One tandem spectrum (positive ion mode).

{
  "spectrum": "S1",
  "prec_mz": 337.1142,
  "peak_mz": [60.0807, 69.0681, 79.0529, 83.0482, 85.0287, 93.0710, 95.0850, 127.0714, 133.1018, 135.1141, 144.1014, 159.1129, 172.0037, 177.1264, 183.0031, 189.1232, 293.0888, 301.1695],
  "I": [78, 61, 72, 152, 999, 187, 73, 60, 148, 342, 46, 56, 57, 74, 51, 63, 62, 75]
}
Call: Fragments with one fitting formula: 159.1129 C7H15N2O2+, 133.1018 C10H13+, 95.0850 C7H11+, 85.0287 C4H5O2+, 60.0807 C3H10N+. Commonly read as 85.0287 (the acylcarnitine marker), though other structures fit.

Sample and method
Species: Homo sapiens
Acquired on: 6545 Q-TOF LC/MS
Study: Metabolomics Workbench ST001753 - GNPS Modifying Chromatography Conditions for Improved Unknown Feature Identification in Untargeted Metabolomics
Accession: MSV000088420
